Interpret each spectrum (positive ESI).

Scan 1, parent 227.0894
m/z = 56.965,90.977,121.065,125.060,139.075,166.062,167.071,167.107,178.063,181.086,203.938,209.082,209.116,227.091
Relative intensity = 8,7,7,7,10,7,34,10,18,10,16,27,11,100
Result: Tentative composition C11H15O5+. Estimated probability 0.75. Retention time: 1.9 min.
Peaks: 121.065 = C8H9O+; 125.060 = C7H9O2+; 139.075 = C8H11O2+ (loss of C3H4O3); 166.062 = C9H10O3+•; 167.071 = C9H11O3+ (loss of C2H4O2); 178.063 = C10H10O3+•; 181.086 = C10H13O3+ (loss of CH2O2); 209.082 = C11H13O4+ (loss of H2O); 227.091 = precursor

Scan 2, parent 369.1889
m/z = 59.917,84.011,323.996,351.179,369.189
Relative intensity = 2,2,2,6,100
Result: Tentative composition C17H30NaO7+. This scan alone may not settle the call. Estimated probability 0.87. Retention time: 2.1 min.
Peaks: 351.179 = C17H28NaO6+ (loss of H2O); 369.189 = precursor

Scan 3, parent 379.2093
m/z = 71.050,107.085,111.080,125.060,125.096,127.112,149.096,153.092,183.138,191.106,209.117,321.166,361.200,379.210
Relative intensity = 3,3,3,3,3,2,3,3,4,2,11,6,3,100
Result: Tentative composition C19H32NaO6+. This scan alone may not settle the call. Estimated probability 0.79. Retention time: 3.2 min.
Peaks: 71.050 = C4H7O+; 107.085 = C8H11+; 111.080 = C7H11O+; 125.060 = C7H9O2+; 125.096 = C8H13O+; 127.112 = C8H15O+; 149.096 = C10H13O+; 153.092 = C9H13O2+; 183.138 = C11H19O2+; 191.106 = C12H15O2+; 209.117 = C12H17O3+; 379.210 = precursor

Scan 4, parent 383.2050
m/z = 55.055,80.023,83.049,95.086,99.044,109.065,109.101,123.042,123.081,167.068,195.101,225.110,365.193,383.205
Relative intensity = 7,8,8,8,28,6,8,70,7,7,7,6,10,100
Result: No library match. Tentative formulas, best first: C18H32NaO7+, score 0.21. By mass alone: 123.081 C8H11O+, 109.101 C8H13+, 109.065 C7H9O+, 99.044 C5H7O2+, 95.086 C7H11+, 83.049 C5H7O+, 55.055 C4H7+. Retention time: 3.5 min.

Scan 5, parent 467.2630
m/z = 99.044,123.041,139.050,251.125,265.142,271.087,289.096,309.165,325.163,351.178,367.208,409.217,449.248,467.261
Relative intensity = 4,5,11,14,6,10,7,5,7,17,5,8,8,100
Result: Tentative composition C23H40NaO8+. This scan alone may not settle the call. Estimated probability 0.72. Retention time: 3.5 min.
Peaks: 99.044 = C5H7O2+; 123.041 = C5H8NaO2+; 251.125 = C12H20NaO4+; 265.142 = C13H22NaO4+; 325.163 = C15H26NaO6+; 351.178 = C17H28NaO6+; 467.261 = precursor

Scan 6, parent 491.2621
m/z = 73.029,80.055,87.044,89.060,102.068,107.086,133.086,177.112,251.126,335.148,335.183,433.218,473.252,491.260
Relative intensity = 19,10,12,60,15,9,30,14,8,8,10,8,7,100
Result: Tentative composition C25H40NaO8+. Estimated probability 0.70. Retention time: 3.6 min.
Peaks: 73.029 = C3H5O2+; 87.044 = C4H7O2+; 89.060 = C4H9O2+; 107.086 = C8H11+; 133.086 = C6H13O3+; 177.112 = C8H17O4+; 251.126 = C12H20NaO4+; 335.148 = C16H24NaO6+; 335.183 = C17H28NaO5+; 473.252 = C25H38NaO7+ (loss of H2O); 491.260 = precursor

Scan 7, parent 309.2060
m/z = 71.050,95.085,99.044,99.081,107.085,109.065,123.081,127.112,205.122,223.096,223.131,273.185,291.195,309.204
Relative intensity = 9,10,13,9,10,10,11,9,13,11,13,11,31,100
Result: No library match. No formula scored well. Mass differences fit H2O to 291.195, 2 H2O to 273.185. By mass alone: 127.112 C8H15O+, 123.081 C8H11O+, 109.065 C7H9O+, 107.085 C8H11+, 99.081 C6H11O+, 99.044 C5H7O2+, 95.085 C7H11+, 71.050 C4H7O+. Retention time: 3.7 min.

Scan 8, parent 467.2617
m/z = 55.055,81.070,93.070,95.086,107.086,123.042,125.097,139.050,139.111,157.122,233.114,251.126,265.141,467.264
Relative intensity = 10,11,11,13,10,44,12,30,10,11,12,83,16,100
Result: Tentative composition C23H40NaO8+. Estimated probability 0.50. Retention time: 3.8 min.
Peaks: 55.055 = C4H7+; 81.070 = C6H9+; 93.070 = C7H9+; 95.086 = C7H11+; 107.086 = C8H11+; 123.042 = C5H8NaO2+; 125.097 = C8H13O+; 139.111 = C9H15O+; 157.122 = C9H17O2+; 233.114 = C12H18NaO3+; 251.126 = C12H20NaO4+; 265.141 = C13H22NaO4+; 467.264 = precursor

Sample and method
Source: Homo sapiens
Instrument: Q Exactive
Preparation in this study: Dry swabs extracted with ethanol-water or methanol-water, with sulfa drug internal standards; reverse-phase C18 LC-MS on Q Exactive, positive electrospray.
Sample: extract: ethanol-water (1:1); treatment: bacteriophage therapy with antibiotics; clinical group: Staphylococcus aureus device infection; time: day 1; method: C18 reverse phase, positive ESI, Q Exactive; material: skin swab
Title: Bacteriophage
MassIVE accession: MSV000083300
